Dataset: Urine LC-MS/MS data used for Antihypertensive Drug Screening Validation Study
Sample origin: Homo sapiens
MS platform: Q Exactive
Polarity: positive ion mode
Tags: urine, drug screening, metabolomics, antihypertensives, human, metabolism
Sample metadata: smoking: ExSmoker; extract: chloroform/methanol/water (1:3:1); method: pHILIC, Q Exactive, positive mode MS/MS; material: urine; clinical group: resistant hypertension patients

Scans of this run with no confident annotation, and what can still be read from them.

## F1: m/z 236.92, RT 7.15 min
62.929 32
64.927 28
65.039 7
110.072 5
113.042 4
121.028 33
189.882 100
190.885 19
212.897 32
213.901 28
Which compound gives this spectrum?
Reads as inorganic or metal-containing ion.

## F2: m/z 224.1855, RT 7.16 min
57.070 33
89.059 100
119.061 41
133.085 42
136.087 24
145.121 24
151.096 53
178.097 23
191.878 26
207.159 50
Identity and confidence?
Not annotated.

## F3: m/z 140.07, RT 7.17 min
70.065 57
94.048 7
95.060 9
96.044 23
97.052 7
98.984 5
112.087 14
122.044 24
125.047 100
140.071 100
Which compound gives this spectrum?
Small ions: 96.044 C5H6NO+, 95.060 C5H7N2+, 70.065 C4H8N+.

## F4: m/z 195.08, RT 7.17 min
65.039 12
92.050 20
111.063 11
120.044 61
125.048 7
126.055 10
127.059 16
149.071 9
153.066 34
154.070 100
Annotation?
Small ions: 65.039 C5H5+.

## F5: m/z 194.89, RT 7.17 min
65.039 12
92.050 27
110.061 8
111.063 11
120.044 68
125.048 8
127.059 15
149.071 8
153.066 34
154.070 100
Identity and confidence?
No annotation.

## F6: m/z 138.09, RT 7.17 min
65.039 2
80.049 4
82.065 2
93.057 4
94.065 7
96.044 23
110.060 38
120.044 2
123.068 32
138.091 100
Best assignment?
Small ions: 110.060 C6H8NO+, 96.044 C5H6NO+, 94.065 C6H8N+, 80.049 C5H6N+.

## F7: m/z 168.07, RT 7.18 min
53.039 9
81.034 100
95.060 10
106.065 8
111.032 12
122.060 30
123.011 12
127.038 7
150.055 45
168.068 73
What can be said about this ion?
Small ions: 106.065 C7H8N+, 95.060 C5H7N2+.

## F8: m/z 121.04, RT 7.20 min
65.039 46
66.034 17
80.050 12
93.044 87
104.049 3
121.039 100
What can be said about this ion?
Small ions: 93.044 C5H5N2+, 66.034 C4H4N+, 65.039 C5H5+.

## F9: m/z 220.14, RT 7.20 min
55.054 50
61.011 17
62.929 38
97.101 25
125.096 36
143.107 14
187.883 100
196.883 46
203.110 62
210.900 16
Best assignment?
Small ions: 125.096 C8H13O+, 97.101 C7H13+.

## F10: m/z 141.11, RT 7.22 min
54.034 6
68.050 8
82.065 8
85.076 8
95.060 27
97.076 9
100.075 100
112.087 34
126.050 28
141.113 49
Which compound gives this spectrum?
No confident match or formula.

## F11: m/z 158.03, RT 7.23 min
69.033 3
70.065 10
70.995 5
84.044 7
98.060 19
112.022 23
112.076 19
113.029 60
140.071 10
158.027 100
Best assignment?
No confident match or formula.

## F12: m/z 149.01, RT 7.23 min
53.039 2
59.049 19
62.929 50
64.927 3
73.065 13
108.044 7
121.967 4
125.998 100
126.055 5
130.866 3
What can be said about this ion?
Unassigned.

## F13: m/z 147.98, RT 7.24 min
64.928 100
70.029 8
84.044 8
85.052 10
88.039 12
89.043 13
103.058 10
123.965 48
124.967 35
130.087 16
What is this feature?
Reads as inorganic or metal-containing ion. This scan alone may not settle the call.

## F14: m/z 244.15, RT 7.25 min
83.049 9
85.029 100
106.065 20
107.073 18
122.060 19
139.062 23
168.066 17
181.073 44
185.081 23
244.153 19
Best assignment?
Unknown.

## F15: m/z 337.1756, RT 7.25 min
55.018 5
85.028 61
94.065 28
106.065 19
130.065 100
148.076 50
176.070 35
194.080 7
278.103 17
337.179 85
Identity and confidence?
Small ions: 130.065 C9H8N+, 106.065 C7H8N+, 94.065 C6H8N+, 85.028 C4H5O2+.

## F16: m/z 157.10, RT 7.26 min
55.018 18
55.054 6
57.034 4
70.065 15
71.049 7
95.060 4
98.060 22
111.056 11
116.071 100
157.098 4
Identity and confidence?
Small ions: 55.054 C4H7+.

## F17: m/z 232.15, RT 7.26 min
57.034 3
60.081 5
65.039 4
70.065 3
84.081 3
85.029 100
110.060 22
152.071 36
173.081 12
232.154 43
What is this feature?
Small ions: 60.081 C3H10N+.

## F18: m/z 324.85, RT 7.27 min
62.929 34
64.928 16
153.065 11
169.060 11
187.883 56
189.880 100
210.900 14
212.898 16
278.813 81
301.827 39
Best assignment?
Reads as inorganic or metal-containing ion.

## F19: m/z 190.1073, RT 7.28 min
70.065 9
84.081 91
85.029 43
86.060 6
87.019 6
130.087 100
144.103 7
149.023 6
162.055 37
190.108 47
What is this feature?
Small ions: 130.087 C6H12NO2+, 86.060 C4H8NO+, 85.029 C4H5O2+, 84.081 C5H10N+, 70.065 C4H8N+.

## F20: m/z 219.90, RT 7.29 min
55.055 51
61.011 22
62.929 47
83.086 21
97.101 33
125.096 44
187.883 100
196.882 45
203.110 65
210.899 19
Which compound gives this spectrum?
Reads as inorganic or metal-containing ion. This scan alone may not settle the call.

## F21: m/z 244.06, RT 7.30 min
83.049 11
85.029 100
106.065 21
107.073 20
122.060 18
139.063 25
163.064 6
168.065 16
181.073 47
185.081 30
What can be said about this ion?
Small ions: 168.065 C8H10NO3+, 122.060 C7H8NO+, 106.065 C7H8N+, 85.029 C4H5O2+, 83.049 C5H7O+.

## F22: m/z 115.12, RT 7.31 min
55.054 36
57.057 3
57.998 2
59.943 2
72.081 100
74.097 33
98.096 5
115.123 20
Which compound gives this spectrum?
Unassigned.

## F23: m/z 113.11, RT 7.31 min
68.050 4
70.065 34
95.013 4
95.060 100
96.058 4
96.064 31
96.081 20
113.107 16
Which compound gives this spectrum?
Not annotated.

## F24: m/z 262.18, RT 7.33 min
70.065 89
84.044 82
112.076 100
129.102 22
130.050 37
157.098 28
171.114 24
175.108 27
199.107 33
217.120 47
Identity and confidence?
Small ions: 112.076 C6H10NO+, 84.044 C4H6NO+, 70.065 C4H8N+.

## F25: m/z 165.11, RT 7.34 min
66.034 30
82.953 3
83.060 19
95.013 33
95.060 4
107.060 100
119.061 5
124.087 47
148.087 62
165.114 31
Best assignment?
Small ions: 83.060 C4H7N2+.

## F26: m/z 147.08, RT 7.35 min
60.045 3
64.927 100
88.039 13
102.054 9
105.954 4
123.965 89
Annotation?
Reads as inorganic or metal-containing ion.

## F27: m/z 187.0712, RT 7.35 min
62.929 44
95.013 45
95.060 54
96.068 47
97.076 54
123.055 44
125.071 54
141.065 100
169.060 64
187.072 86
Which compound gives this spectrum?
Small ions: 141.065 C6H9N2O2+, 125.071 C6H9N2O+, 97.076 C5H9N2+, 95.060 C5H7N2+, 95.013 C5H3O2+.

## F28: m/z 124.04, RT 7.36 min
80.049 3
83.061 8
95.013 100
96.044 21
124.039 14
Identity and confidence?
Small ions: 96.044 C5H6NO+, 95.013 C5H3O2+.

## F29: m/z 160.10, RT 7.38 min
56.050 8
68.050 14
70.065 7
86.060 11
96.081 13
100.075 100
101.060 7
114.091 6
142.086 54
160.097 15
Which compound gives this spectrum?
No confident match or formula.

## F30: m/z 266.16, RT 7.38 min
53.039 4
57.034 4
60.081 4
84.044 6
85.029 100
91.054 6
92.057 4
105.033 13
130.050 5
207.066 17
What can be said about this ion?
No annotation.

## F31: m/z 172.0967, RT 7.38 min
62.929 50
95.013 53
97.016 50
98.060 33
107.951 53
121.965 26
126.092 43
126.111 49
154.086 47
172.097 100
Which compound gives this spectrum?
Small ions: 154.086 C8H12NO2+, 98.060 C5H8NO+.

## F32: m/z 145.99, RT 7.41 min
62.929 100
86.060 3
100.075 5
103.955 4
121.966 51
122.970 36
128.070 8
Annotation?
Reads as inorganic or metal-containing ion.

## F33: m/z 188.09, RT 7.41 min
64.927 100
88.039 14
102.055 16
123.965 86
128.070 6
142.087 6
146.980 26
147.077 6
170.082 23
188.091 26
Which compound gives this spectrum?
Small ions: 147.077 C5H11N2O3+, 102.055 C4H8NO2+, 88.039 C3H6NO2+.

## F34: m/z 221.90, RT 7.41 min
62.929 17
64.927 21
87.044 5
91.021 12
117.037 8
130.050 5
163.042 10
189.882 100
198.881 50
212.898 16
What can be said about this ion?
Reads as inorganic or metal-containing ion.
